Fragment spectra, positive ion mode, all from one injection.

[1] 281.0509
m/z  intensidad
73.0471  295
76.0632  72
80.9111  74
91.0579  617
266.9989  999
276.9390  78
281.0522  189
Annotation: Reads as siloxane background ion. RT 493 s.

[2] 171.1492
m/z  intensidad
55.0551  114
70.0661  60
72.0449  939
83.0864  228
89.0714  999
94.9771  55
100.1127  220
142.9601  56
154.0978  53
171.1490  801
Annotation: Ion C9H19N2O+, likely [M+H]+ of C9H18N2O; structure open. RT 481 s.
Peak assignments: 55.0551 C4H7+; 70.0661 C4H8N+; 72.0449 C3H6NO+ loss of C6H13N; 83.0864 C6H11+ loss of C3H8N2O; 89.0714 C3H9N2O+ loss of C6H10; 100.1127 C6H14N+ loss of C3H5NO; 171.1490 C9H19N2O+ precursor
Ranked candidates for C9H18N2O [M+H]+: 3-Cyclohexyl-1,1-dimethylurea, CN(C)C(=O)NC1CCCCC1, p=28%; not listed, p=72%

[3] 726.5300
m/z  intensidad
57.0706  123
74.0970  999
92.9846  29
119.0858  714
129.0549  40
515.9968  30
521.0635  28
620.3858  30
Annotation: Candidate ion formulas, none certain: C44H72NO7+ 0.76. The first would be C44H71NO7 as [M+H]+. If C44H72NO7+: peaks explained: 119.0858 C9H11+, 74.0970 C4H12N+, 57.0706 C4H9+. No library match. RT 406 s.

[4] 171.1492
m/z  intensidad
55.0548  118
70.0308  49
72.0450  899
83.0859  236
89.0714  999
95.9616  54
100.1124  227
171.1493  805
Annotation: Ion C9H19N2O+, likely [M+H]+ of C9H18N2O; structure open. RT 439 s.
Peak assignments: 55.0548 C4H7+; 72.0450 C3H6NO+ loss of C6H13N; 83.0859 C6H11+ loss of C3H8N2O; 89.0714 C3H9N2O+ loss of C6H10; 100.1124 C6H14N+ loss of C3H5NO; 171.1493 C9H19N2O+ precursor
Ranked candidates for C9H18N2O [M+H]+: 3-Cyclohexyl-1,1-dimethylurea, CN(C)C(=O)NC1CCCCC1, p=28%; not listed, p=72%

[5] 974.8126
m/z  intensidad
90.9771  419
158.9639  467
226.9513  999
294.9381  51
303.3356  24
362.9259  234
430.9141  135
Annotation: Probably not a sample metabolite as such: salt cluster ion, C14H10O24F6Na13+. RT 489 s.

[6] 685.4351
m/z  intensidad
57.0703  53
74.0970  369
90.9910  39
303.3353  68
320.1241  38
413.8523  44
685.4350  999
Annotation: Ion formula C42H63NaO4P+; adduct and structure open. Another ion of the same compound would help confirm this. RT 384 s.

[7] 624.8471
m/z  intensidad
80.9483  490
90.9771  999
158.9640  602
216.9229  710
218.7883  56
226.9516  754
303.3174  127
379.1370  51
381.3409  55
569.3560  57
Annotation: Reads as inorganic or metal-containing ion. RT 490 s.

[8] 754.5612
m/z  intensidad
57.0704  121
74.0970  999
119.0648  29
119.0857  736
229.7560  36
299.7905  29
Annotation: Candidate ion formulas, none certain: C46H76NO7+ 0.65. The first would be C46H75NO7 as [M+H]+. If C46H76NO7+: fragment formulas: 119.0857 C9H11+, 74.0970 C4H12N+, 57.0704 C4H9+. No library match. RT 427 s.

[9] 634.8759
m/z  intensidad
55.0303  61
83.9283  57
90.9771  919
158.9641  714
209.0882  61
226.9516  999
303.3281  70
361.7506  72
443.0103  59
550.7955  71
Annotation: Reads as inorganic or metal-containing ion. RT 487 s.

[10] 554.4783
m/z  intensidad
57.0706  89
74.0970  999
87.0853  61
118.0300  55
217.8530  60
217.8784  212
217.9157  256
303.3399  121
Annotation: Ion formula probably C33H64NO5+. A better scan would help confirm this. RT 412 s.
Peak assignments: 57.0706 C4H9+; 74.0970 C4H12N+

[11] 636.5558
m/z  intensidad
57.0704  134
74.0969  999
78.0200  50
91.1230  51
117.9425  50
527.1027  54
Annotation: Ion formula probably C39H74NO5+. RT 459 s.
Peak assignments: 57.0704 C4H9+

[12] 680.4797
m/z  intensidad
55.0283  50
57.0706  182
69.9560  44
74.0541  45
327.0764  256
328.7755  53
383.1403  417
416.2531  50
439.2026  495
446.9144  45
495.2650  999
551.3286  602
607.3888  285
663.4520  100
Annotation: Ion formula C42H67NO4P+; adduct and structure open. RT 391 s.

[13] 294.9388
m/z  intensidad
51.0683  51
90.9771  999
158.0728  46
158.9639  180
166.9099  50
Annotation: Reads as inorganic or metal-containing ion. RT 487 s.

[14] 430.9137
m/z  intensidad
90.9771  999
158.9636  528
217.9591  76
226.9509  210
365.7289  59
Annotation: Probably not a sample metabolite as such: salt cluster ion, C6H6O12Na7+. RT 473 s.

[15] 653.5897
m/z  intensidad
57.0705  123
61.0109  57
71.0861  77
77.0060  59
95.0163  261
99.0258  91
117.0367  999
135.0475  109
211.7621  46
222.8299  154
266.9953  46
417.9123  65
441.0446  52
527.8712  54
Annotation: By mass alone: 71.0861 C5H11+. Candidate ion formulas, none certain: C41H81O3S+ 0.21. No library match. RT 380 s.

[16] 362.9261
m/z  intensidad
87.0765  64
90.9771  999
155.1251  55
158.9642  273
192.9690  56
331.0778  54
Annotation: Reads as inorganic or metal-containing ion. RT 446 s.

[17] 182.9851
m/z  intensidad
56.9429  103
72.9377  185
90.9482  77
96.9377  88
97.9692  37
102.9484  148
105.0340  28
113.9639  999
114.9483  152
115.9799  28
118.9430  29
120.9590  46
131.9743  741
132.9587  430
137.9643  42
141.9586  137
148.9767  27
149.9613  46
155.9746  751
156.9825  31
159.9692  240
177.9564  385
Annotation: Reads as inorganic or metal-containing ion. RT 491 s.

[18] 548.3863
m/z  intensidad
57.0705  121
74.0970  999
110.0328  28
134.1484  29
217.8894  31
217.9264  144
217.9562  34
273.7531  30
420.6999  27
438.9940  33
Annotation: By mass alone: 74.0970 C4H12N+. Candidate ion formulas, none certain: C32H55NO4P+ 0.10. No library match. RT 432 s.

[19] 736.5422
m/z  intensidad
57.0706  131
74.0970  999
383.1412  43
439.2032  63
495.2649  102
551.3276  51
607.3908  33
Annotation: Ion formula probably C51H71NNaO+. A better scan would help confirm this. RT 393 s.
Peak assignments: 57.0706 C4H9+; 74.0970 C4H12N+; 383.1412 C27H20NaO+; 439.2032 C31H28NaO+

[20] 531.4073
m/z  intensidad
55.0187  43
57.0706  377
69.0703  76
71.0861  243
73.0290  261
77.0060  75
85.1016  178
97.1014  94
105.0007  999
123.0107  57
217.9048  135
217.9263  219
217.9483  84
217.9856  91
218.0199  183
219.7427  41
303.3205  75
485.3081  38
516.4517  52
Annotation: Likely CCCCCCCCCCCCOC(=O)CCSCCC(=O)OCCCCCCC(O)CCCCC or a close isomer (C30H58O5S, [M+H]+). Class: Carboxylic acids and derivatives. RT 417 s.
Peak assignments: 55.0187 C3H3O+; 57.0706 C4H9+; 69.0703 C5H9+; 71.0861 C5H11+; 73.0290 C3H5O2+; 77.0060 C2H5OS+; 85.1016 C6H13+; 97.1014 C7H13+; 105.0007 C3H5O2S+; 123.0107 C3H7O3S+
Ranked candidates for C30H58O5S [M+H]+: Didodecyl 3,3'-sulphinylbispropionate, CCCCCCCCCCCCOC(=O)CC[S+]([O-])CCC(=O)OCCCCCCCCCCCC, p=30%; CCCCCCCCCCCCOC(=O)CCSCCC(=O)OCCCCCCC(O)CCCCC, p=5%; CCCCCCCCCCCCOC(=O)CCSCC(O)C(=O)OCCCCCCCCCCCC, p=4%; CC(C)CCCCCCCCCOC(=O)CC[S+]([O-])CCC(=O)OCCCCCCCCCC(C)C (in silico), p=3%; CCCCCCCCCCCCOC(=O)CCSCCC(=O)OCCCCCCCCCCCCO (in silico), p=3%; not listed, p=55%

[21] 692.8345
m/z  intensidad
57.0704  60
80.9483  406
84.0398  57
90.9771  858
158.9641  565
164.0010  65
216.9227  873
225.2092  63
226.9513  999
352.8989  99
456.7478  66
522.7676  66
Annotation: Reads as inorganic or metal-containing ion. RT 490 s.

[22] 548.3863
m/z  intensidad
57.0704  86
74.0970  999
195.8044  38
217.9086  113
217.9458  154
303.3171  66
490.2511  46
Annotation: By mass alone: 74.0970 C4H12N+, 57.0704 C4H9+. No formula scored well. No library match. RT 406 s.

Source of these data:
Listed for the study as a whole: Botrytis cinerea, Bacillus subtilis
MS platform: Q Exactive HF
Study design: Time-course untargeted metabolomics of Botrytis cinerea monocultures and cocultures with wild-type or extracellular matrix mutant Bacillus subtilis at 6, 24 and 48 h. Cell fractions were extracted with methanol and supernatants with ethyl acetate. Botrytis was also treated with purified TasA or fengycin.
Preparation in this study: Cell pellets extracted with 80% methanol; supernatants extracted with ethyl acetate; dried. UHPLC C18 (Kinetex 50x1 mm), 5 min water/acetonitrile formic acid gradient, Q Exactive HF, positive HESI, DDA.
Method: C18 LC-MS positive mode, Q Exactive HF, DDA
Dataset: Botrytis-Bacillus - Interaction
